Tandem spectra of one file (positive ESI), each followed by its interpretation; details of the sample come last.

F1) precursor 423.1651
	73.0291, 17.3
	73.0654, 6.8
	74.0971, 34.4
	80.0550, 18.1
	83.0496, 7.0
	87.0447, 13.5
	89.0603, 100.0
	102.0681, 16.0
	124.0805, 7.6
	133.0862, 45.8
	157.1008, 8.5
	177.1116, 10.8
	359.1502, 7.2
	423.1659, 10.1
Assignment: Tentative composition C21H27O9+. Confidence 0.65. RT 271 s.
Annotated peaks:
- 73.0291 C3H5O2+
- 73.0654 C4H9O+
- 83.0496 C5H7O+
- 87.0447 C4H7O2+
- 89.0603 C4H9O2+
- 133.0862 C6H13O3+
- 157.1008 C12H13+
- 359.1502 C20H23O6+ (CH2O2 + H2O lost)
- 423.1659 precursor

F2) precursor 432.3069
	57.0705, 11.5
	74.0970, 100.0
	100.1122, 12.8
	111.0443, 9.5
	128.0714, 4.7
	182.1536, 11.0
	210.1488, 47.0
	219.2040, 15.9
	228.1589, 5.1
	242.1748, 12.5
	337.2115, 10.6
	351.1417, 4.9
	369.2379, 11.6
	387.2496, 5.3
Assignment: Tentative composition C21H42N3O6+. A better scan would help confirm this. Confidence 0.75. RT 285 s.
Annotated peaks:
- 57.0705 C4H9+
- 74.0970 C4H12N+
- 100.1122 C6H14N+
- 111.0443 C6H7O2+
- 128.0714 C6H10NO2+
- 182.1536 C11H20NO+
- 210.1488 C12H20NO2+
- 242.1748 C13H24NO3+
- 387.2496 C19H35N2O6+ (C2H7N lost)

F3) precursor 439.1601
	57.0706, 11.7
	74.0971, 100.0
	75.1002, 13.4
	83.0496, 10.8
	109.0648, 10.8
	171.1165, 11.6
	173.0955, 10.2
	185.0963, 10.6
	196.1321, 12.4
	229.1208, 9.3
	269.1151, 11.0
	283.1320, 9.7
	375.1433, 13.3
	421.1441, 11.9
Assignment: Tentative composition C21H27O10+. A better scan would help confirm this. Some main peaks are unassigned, so the spectrum may be mixed. RT 275 s.

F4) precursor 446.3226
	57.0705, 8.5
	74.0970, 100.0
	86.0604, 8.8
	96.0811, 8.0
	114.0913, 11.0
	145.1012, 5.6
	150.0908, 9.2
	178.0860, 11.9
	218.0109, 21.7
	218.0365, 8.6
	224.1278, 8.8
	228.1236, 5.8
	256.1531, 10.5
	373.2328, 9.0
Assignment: Tentative composition C22H44N3O6+. Another ion of the same compound would help confirm this. Confidence 0.88. RT 294 s.
Annotated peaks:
- 57.0705 C4H9+
- 74.0970 C4H12N+
- 86.0604 C4H8NO+
- 96.0811 C6H10N+
- 114.0913 C6H12NO+
- 145.1012 C11H13+
- 150.0908 C9H12NO+
- 178.0860 C10H12NO2+
- 224.1278 C12H18NO3+
- 228.1236 C11H18NO4+

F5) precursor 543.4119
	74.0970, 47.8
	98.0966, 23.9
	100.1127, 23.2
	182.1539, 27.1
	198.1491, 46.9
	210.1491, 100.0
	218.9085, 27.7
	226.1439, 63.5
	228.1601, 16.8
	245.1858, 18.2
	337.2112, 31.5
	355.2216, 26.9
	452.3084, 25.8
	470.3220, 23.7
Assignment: By mass alone: 100.1127 C6H14N+, 98.0966 C6H12N+, 74.0970 C4H12N+. Candidate ion formulas, none certain: C28H55N4O6+ 0.09. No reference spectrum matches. RT 271 s.

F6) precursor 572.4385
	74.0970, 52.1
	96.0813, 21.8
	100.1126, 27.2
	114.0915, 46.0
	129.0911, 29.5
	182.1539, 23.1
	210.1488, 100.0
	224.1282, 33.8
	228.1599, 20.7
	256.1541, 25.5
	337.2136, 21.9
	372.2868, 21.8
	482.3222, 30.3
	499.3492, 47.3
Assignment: By mass alone: 129.0911 C7H13O2+, 114.0915 C6H12NO+, 100.1126 C6H14N+, 96.0813 C6H10N+, 74.0970 C4H12N+. Formula: undetermined. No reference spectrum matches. RT 283 s.

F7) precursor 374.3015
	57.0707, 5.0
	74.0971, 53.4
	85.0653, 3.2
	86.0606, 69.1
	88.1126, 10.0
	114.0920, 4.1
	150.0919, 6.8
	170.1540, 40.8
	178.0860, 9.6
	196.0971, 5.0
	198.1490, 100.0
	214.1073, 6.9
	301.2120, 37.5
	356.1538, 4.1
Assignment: By mass alone: 170.1540 C10H20NO+, 150.0919 C9H12NO+, 88.1126 C5H14N+, 86.0606 C4H8NO+, 74.0971 C4H12N+. Candidate ion formulas, none certain: C19H40N3O4+ 0.14. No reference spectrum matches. RT 277 s.

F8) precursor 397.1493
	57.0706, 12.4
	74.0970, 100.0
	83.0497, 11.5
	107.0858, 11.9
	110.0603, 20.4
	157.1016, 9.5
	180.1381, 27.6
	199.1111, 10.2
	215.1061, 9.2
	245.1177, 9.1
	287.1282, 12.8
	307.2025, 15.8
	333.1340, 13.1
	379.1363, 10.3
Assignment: The ion is C19H25O9+. A better scan would help confirm this. Some main peaks are unassigned, so the spectrum may be mixed. RT 269 s.

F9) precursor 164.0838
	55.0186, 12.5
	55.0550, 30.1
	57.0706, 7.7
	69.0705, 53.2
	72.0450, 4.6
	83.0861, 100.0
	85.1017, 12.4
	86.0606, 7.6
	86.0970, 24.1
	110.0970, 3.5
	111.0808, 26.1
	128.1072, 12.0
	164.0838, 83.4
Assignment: Precursor loses HCl to 128.1072. By mass alone: 128.1072 C7H14NO+, 111.0808 C7H11O+, 86.0970 C5H12N+, 86.0606 C4H8NO+, 85.1017 C6H13+, 83.0861 C6H11+, 69.0705 C5H9+. Formula: undetermined. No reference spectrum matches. RT 280 s.

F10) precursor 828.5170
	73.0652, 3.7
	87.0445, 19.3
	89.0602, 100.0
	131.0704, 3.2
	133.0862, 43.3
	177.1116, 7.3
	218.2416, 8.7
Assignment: Tentatively OCCOCCOCCOCCOCCOCCOCCOCCOCCOCCOCCOCCOCCOCCOCCOCCOCCOCCO (C36H74O19, [M+NH4]+). Confidence 0.69. RT 273 s.
Annotated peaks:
- 87.0445 C4H7O2+
- 89.0602 C4H9O2+
- 133.0862 C6H13O3+
Possible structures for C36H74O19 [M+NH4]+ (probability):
- OCCOCCOCCOCCOCCOCCOCCOCCOCCOCCOCCOCCOCCOCCOCCOCCOCCOCCO 0.69
- none of these 0.31

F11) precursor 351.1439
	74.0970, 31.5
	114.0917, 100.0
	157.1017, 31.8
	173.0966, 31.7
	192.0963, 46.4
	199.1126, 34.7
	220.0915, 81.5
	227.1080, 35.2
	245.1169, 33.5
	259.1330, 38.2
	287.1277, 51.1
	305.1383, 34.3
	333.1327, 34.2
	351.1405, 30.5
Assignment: Ion C18H23O7+, likely [M+H]+ of C18H22O7; structure open. Confidence 0.94. RT 289 s.
Annotated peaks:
- 157.1017 C12H13+
- 173.0966 C12H13O+
- 199.1126 C14H15O+
- 227.1080 C15H15O2+
- 259.1330 C16H19O3+ (C2H4O4 lost)

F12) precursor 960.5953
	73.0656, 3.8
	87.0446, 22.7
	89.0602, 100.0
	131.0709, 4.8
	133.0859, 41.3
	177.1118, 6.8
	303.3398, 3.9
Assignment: [M+NH4]+ of C42H86O22, probably OCCOCCOCCOCCOCCOCCOCCOCCOCCOCCOCCOCCOCCOCCOCCOCCOCCOCCOCCOCCOCCO. Confidence 0.76. RT 290 s.
Annotated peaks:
- 87.0446 C4H7O2+
- 89.0602 C4H9O2+ (piece *CCOCCO)
- 131.0709 C6H11O3+
- 133.0859 C6H13O3+ (piece *CCOCCOCCO)
- 177.1118 C8H17O4+ (piece *CCOCCOCCOCCO)
Possible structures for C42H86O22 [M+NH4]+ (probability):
- OCCOCCOCCOCCOCCOCCOCCOCCOCCOCCOCCOCCOCCOCCOCCOCCOCCOCCOCCOCCOCCO 0.76
- none of these 0.24

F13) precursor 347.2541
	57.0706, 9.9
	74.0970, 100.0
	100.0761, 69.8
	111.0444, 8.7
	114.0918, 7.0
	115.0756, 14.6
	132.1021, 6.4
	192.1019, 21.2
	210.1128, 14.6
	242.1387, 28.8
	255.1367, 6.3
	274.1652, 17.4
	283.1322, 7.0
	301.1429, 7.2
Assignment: By mass alone: 132.1021 C6H14NO2+, 115.0756 C6H11O2+, 114.0918 C6H12NO+, 111.0444 C6H7O2+, 100.0761 C5H10NO+, 74.0970 C4H12N+. Candidate ion formulas, none certain: C17H35N2O5+ 0.48. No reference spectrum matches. RT 281 s.

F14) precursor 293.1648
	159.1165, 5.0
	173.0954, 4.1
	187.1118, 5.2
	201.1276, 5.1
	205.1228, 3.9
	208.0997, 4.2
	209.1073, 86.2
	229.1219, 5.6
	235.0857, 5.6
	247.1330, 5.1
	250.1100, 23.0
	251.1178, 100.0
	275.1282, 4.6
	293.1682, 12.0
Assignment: Tentative composition C19H21N2O+. Confidence 0.90. RT 292 s.
Annotated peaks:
- 159.1165 C12H15+
- 187.1118 C13H15O+
- 201.1276 C14H17O+ (C5H4N2 lost)
- 209.1073 C14H13N2+ (C5H8O lost)
- 250.1100 C16H14N2O+•
- 251.1178 C16H15N2O+ (C3H6 lost)
- 293.1682 precursor

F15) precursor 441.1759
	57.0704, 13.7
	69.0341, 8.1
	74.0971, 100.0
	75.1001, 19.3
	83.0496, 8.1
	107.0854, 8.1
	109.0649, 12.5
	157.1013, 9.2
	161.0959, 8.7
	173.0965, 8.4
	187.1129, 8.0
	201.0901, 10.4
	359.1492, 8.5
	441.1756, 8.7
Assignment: Tentative composition C21H29O10+. Another ion of the same compound would help confirm this. Some main peaks are unassigned, so the spectrum may be mixed. RT 272 s.

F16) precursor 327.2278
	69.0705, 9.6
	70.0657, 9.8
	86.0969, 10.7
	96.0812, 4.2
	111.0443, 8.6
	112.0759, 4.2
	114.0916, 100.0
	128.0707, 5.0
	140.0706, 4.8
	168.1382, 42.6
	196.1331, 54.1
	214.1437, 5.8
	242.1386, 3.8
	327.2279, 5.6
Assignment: Ion C17H31N2O4+, likely [M+H]+ of C17H30N2O4; structure open. Confidence 0.85. RT 293 s.
Annotated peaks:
- 69.0705 C5H9+
- 70.0657 C4H8N+
- 86.0969 C5H12N+
- 96.0812 C6H10N+
- 111.0443 C6H7O2+
- 112.0759 C6H10NO+
- 114.0916 C6H12NO+
- 128.0707 C6H10NO2+
- 140.0706 C7H10NO2+
- 168.1382 C10H18NO+
- 196.1331 C11H18NO2+
- 214.1437 C11H20NO3+
- 327.2279 precursor

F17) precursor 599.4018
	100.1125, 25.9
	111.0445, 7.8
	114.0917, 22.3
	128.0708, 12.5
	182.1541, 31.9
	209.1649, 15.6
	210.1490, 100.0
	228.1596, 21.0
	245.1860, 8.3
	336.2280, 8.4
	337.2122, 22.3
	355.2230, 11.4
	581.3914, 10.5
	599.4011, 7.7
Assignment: [M+H]+ of C30H54N4O8; a weak lead is O=C(O)CCCCCNC(=O)CCCCCNC(=O)CCCCCNC(=O)CCCCCNC(=O)CCCCC(=O)O or something close to it. Likely class: Fatty Acyls. Confidence 0.52. RT 288 s.
Annotated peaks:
- 100.1125 C6H14N+
- 111.0445 C6H7O2+
- 114.0917 C6H12NO+
- 128.0708 C6H10NO2+
- 182.1541 C11H20NO+
- 209.1649 C12H21N2O+
- 210.1490 C12H20NO2+
- 228.1596 C12H22NO3+
- 245.1860 C12H25N2O3+
- 337.2122 C18H29N2O4+
- 355.2230 C18H31N2O5+
- 581.3914 C30H53N4O7+ (H2O lost)
- 599.4011 precursor
Possible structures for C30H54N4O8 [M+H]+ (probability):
- O=C(O)CCCCCNC(=O)CCCCCNC(=O)CCCCCNC(=O)CCCCCNC(=O)CCCCC(=O)O 0.13
- none of these 0.87

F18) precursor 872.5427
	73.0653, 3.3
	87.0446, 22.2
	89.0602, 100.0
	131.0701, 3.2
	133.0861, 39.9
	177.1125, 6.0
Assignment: [M+NH4]+ of C38H78O20, probably OCCOCCOCCOCCOCCOCCOCCOCCOCCOCCOCCOCCOCCOCCOCCOCCOCCOCCOCCO. Likely class: Organooxygen compounds. Confidence 0.73. RT 279 s.
Annotated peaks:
- 87.0446 C4H7O2+
- 89.0602 C4H9O2+ (piece *CCOCCO)
- 133.0861 C6H13O3+ (piece *CCOCCOCCO)
- 177.1125 C8H17O4+ (piece *CCOCCOCCOCCO)
Possible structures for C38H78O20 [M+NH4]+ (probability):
- OCCOCCOCCOCCOCCOCCOCCOCCOCCOCCOCCOCCOCCOCCOCCOCCOCCOCCOCCO 0.73
- none of these 0.27

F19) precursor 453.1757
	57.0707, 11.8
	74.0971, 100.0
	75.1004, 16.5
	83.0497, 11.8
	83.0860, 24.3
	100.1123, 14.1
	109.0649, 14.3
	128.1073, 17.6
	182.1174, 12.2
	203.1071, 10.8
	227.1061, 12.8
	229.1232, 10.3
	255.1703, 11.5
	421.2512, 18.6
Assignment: Tentative composition C22H29O10+. A better scan would help confirm this. Some main peaks are unassigned, so the spectrum may be mixed. RT 273 s.

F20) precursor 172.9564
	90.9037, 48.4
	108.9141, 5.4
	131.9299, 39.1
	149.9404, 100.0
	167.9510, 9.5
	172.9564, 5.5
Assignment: Likely inorganic or metal-containing ion. Confidence 0.80. RT 282 s.

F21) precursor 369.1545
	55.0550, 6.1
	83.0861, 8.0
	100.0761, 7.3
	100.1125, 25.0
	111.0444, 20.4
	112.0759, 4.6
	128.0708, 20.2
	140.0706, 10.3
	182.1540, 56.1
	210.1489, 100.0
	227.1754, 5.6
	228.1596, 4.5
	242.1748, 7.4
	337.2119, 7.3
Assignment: Tentative composition C18H25O8+. A better scan would help confirm this. Some main peaks are unassigned, so the spectrum may be mixed. RT 284 s.

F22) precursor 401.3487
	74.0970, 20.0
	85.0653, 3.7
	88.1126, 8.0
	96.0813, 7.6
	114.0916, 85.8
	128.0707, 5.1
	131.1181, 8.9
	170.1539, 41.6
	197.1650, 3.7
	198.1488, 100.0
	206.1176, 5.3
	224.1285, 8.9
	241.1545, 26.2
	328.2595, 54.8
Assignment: By mass alone: 131.1181 C6H15N2O+, 128.0707 C6H10NO2+, 114.0916 C6H12NO+, 96.0813 C6H10N+, 88.1126 C5H14N+, 74.0970 C4H12N+. Formula: undetermined. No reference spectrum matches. RT 279 s.

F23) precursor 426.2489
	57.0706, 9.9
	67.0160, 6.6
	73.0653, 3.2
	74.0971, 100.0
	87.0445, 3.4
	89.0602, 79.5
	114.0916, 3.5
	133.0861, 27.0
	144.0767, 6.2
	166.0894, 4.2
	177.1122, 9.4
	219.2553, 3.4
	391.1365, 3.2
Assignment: Tentative composition C22H36NO7+. Another ion of the same compound would help confirm this. Confidence 0.56. RT 271 s.
Annotated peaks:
- 57.0706 C4H9+
- 74.0971 C4H12N+
- 89.0602 C4H9O2+
- 133.0861 C6H13O3+
- 177.1122 C8H17O4+

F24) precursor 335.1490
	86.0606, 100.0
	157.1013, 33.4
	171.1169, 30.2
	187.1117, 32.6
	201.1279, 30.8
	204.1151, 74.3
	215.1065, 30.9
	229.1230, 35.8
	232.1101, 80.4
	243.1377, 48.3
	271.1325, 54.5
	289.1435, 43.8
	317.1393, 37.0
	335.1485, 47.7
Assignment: Ion C18H23O6+, likely [M+H]+ of C18H22O6; structure open. Confidence 0.94. RT 277 s.
Annotated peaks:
- 157.1013 C12H13+
- 171.1169 C13H15+
- 187.1117 C13H15O+
- 201.1279 C14H17O+
- 204.1151 C13H16O2+•
- 215.1065 C14H15O2+
- 229.1230 C15H17O2+
- 232.1101 C14H16O3+•
- 243.1377 C16H19O2+ (C2H4O4 lost)
- 289.1435 C17H21O4+ (CH2O2 lost)
- 317.1393 C18H21O5+ (H2O lost)
- 335.1485 precursor

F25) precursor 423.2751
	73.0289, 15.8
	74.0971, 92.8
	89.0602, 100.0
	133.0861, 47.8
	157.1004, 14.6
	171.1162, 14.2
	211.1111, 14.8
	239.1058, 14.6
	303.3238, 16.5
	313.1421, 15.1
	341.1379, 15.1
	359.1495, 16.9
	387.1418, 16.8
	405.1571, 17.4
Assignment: By mass alone: 133.0861 C6H13O3+, 89.0602 C4H9O2+, 74.0971 C4H12N+, 73.0289 C3H5O2+. Formula: undetermined. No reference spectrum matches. RT 273 s.

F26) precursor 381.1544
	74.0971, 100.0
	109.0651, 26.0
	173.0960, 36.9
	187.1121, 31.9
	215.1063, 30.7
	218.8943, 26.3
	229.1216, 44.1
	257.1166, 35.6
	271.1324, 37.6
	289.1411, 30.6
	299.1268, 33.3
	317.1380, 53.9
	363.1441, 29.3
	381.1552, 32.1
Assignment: Ion C19H25O8+, likely [M+H]+ of C19H24O8; structure open. Confidence 0.94. RT 282 s.
Annotated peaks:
- 109.0651 C7H9O+
- 173.0960 C12H13O+
- 187.1121 C13H15O+
- 363.1441 C19H23O7+ (H2O lost)
- 381.1552 precursor

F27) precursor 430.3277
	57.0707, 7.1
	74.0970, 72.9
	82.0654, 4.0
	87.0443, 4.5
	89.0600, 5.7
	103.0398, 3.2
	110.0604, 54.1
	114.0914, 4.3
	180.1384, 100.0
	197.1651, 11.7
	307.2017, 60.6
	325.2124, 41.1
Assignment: By mass alone: 110.0604 C6H8NO+, 89.0600 C4H9O2+, 74.0970 C4H12N+. Candidate ion formulas, none certain: C22H44N3O5+ 0.26. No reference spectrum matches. RT 280 s.

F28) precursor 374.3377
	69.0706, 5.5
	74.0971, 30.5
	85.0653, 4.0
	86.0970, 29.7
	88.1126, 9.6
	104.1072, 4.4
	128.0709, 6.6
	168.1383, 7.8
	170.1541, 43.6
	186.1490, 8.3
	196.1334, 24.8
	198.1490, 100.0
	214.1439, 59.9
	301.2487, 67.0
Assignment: By mass alone: 170.1541 C10H20NO+, 168.1383 C10H18NO+, 128.0709 C6H10NO2+, 88.1126 C5H14N+, 86.0970 C5H12N+, 74.0971 C4H12N+. Candidate ion formulas, none certain: C20H44N3O3+ 0.16. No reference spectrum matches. RT 295 s.

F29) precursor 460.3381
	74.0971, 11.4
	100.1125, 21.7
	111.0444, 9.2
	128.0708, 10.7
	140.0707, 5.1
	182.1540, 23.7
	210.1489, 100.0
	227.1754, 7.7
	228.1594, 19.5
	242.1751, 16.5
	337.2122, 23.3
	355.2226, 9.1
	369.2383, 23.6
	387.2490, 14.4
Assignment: Ion C23H46N3O6+, likely [M+NH4]+ of C23H42N2O6; structure open. Confidence 0.74. RT 285 s.
Annotated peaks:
- 74.0971 C4H12N+
- 100.1125 C6H14N+
- 111.0444 C6H7O2+
- 128.0708 C6H10NO2+
- 140.0707 C7H10NO2+
- 182.1540 C11H20NO+
- 210.1489 C12H20NO2+
- 227.1754 C12H23N2O2+
- 228.1594 C12H22NO3+
- 242.1751 C13H24NO3+
- 387.2490 C19H35N2O6+ (C4H11N lost)

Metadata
Source given for the study: environmental samples
MS platform: Q Exactive
Study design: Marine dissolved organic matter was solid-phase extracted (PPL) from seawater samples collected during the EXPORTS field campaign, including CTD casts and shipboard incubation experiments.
Method: LC-MS/MS positive mode, Q Exactive
Setting: shipboard incubation experiment
Material: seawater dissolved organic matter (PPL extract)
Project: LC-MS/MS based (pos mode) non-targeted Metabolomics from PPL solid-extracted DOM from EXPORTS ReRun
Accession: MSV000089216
